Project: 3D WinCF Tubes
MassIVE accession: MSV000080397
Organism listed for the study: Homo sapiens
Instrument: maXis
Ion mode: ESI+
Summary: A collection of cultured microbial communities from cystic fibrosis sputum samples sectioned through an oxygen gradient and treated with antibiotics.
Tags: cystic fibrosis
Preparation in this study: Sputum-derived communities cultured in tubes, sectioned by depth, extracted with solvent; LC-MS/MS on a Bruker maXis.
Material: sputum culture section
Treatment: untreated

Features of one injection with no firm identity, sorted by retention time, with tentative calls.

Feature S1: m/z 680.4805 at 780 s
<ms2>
<p mz="158.9574" intensity="155"/>
<p mz="162.0462" intensity="161"/>
<p mz="176.0589" intensity="144"/>
<p mz="226.9460" intensity="166"/>
<p mz="253.2699" intensity="155"/>
<p mz="265.2641" intensity="175"/>
<p mz="292.2996" intensity="172" ion="C20H38N+"/>
<p mz="383.1421" intensity="183" ion="C22H24O4P+"/>
<p mz="435.0234" intensity="172"/>
<p mz="439.1878" intensity="252"/>
<p mz="440.2105" intensity="189"/>
<p mz="483.4345" intensity="175"/>
<p mz="493.8754" intensity="178"/>
<p mz="495.2653" intensity="999" ion="C30H40O4P+ (loss of C12H27N)"/>
<p mz="495.3094" intensity="186"/>
<p mz="496.2630" intensity="228" ion="C29H39NO4P+ (loss of C13H28)"/>
<p mz="551.3251" intensity="694" ion="C34H48O4P+ (loss of C8H19N)"/>
<p mz="552.3325" intensity="200"/>
<p mz="553.3444" intensity="239" ion="C34H50O4P+ (loss of C8H17N)"/>
<p mz="560.5034" intensity="341"/>
<p mz="607.3925" intensity="877" ion="C38H56O4P+ (loss of C4H11N)"/>
<p mz="608.3921" intensity="286"/>
<p mz="609.3950" intensity="194"/>
<p mz="615.0024" intensity="186"/>
<p mz="663.4478" intensity="289" ion="C42H64O4P+ (loss of NH3)"/>
<p mz="664.4548" intensity="228"/>
<p mz="677.6234" intensity="153"/>
<p mz="678.4335" intensity="166"/>
</ms2>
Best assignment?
Best ion formula, uncertain: C42H67NO4P+.

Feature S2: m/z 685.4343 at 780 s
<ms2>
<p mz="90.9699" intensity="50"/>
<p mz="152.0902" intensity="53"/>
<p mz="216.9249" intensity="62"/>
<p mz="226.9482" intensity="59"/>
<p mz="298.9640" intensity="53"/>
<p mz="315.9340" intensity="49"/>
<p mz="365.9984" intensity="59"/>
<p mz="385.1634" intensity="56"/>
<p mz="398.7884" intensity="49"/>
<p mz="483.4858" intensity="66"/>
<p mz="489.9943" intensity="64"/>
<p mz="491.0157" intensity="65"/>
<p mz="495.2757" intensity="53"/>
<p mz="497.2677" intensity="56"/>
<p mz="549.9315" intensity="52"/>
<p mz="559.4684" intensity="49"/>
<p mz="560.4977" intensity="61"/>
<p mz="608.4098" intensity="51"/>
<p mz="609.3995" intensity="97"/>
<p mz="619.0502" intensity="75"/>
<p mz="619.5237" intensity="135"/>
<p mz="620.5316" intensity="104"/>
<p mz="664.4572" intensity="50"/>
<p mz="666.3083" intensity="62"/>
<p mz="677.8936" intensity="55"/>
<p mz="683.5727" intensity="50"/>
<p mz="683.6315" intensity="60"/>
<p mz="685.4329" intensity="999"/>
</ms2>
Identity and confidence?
The ion is C42H63NaO4P+. This ion alone may not settle the call.

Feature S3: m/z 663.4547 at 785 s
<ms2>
<p mz="158.9678" intensity="126"/>
<p mz="175.1373" intensity="123"/>
<p mz="184.8904" intensity="100"/>
<p mz="206.8871" intensity="98"/>
<p mz="218.9147" intensity="111"/>
<p mz="223.0876" intensity="118"/>
<p mz="226.9516" intensity="179"/>
<p mz="283.2685" intensity="144"/>
<p mz="301.0623" intensity="98"/>
<p mz="363.1707" intensity="116"/>
<p mz="369.3660" intensity="120"/>
<p mz="383.1410" intensity="129" ion="C22H24O4P+"/>
<p mz="439.2010" intensity="378" ion="C26H32O4P+"/>
<p mz="439.4597" intensity="95"/>
<p mz="440.2123" intensity="269"/>
<p mz="442.9588" intensity="96"/>
<p mz="495.2676" intensity="976" ion="C30H40O4P+ (loss of C12H24)"/>
<p mz="496.2656" intensity="513"/>
<p mz="496.3377" intensity="141"/>
<p mz="497.2678" intensity="143"/>
<p mz="551.3276" intensity="999" ion="C34H48O4P+ (loss of C8H16)"/>
<p mz="552.3284" intensity="196"/>
<p mz="553.3303" intensity="136"/>
<p mz="607.3905" intensity="438" ion="C38H56O4P+ (loss of C4H8)"/>
<p mz="608.3928" intensity="349"/>
<p mz="660.5212" intensity="128"/>
<p mz="661.5354" intensity="128"/>
<p mz="661.6273" intensity="101"/>
</ms2>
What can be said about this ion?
[M+H]+ of C42H63O4P, probably Tris(2,4-di-tert-butylphenyl)phosphate, CC(C)(C)c1ccc(OP(=O)(Oc2ccc(C(C)(C)C)cc2C(C)(C)C)Oc2ccc(C(C)(C)C)cc2C(C)(C)C)c(C(C)(C)C)c1. Class: Organic phosphoric acids and derivatives.
Candidates for C42H63O4P [M+H]+, with the chance of each: 76% Tris(2,4-di-tert-butylphenyl)phosphate, CC(C)(C)c1ccc(OP(=O)(Oc2ccc(C(C)(C)C)cc2C(C)(C)C)Oc2ccc(C(C)(C)C)cc2C(C)(C)C)c(C(C)(C)C)c1; 24% none of these

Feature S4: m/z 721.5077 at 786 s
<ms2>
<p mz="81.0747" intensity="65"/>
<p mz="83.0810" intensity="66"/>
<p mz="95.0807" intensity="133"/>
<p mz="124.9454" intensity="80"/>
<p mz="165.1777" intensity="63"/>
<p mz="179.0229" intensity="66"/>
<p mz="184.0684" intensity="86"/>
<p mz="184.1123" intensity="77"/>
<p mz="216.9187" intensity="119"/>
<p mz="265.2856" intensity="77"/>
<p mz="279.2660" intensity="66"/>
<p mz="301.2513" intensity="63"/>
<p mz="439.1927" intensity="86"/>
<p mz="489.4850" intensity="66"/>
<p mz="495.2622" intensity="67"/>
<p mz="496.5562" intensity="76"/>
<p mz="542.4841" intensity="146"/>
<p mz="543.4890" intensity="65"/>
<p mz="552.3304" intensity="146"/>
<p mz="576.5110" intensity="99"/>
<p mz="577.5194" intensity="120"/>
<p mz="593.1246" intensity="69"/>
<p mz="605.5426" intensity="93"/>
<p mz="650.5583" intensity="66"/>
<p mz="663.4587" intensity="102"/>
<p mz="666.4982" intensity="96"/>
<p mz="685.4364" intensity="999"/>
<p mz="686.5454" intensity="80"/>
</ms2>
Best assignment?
Best ion formula, uncertain: C38H74O10P+. This scan alone may not settle the call. Much of the strong signal is not assigned to this ion.

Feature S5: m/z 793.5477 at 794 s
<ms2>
<p mz="98.9695" intensity="145"/>
<p mz="120.9579" intensity="131"/>
<p mz="130.0940" intensity="590"/>
<p mz="130.1130" intensity="194"/>
<p mz="164.0048" intensity="294"/>
<p mz="184.0711" intensity="999"/>
<p mz="185.0864" intensity="251"/>
<p mz="186.0739" intensity="280"/>
<p mz="216.9250" intensity="212"/>
<p mz="226.9455" intensity="149"/>
<p mz="267.2707" intensity="133"/>
<p mz="288.8364" intensity="151"/>
<p mz="351.2503" intensity="125"/>
<p mz="404.8341" intensity="127"/>
<p mz="451.3987" intensity="141" ion="C24H56N2O3P+"/>
<p mz="493.3850" intensity="137"/>
<p mz="543.4954" intensity="131"/>
<p mz="605.5469" intensity="821"/>
<p mz="606.5557" intensity="200" ion="C42H72NO+ (loss of C2H6NO7P)"/>
<p mz="611.4570" intensity="135"/>
<p mz="611.4709" intensity="127"/>
<p mz="654.5546" intensity="137"/>
<p mz="666.4836" intensity="315" ion="C38H69NO6P+ (loss of C6H9NO2)"/>
<p mz="667.4934" intensity="151"/>
<p mz="725.5555" intensity="229"/>
<p mz="726.5695" intensity="200"/>
<p mz="735.4988" intensity="143"/>
<p mz="747.5074" intensity="135" ion="C42H72N2O7P+ (loss of C2H6O)"/>
</ms2>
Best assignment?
Best ion formula, uncertain: C44H78N2O8P+.

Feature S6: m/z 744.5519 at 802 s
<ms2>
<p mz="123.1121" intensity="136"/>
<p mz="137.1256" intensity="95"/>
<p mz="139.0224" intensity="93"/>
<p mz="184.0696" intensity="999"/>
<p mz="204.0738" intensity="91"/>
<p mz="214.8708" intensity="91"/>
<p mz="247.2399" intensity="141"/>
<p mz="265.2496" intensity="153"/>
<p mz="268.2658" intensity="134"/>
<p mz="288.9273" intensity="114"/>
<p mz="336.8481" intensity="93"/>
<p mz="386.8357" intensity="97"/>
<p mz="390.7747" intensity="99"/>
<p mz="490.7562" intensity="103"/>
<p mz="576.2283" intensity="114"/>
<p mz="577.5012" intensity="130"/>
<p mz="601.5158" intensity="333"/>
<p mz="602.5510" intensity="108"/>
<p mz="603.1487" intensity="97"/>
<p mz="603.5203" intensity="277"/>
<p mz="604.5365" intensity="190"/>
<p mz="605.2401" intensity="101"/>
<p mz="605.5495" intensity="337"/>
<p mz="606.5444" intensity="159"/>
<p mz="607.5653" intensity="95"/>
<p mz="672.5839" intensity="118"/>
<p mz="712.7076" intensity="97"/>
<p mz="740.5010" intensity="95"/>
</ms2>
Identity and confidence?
Best ion formula, uncertain: C41H79NO8P+.
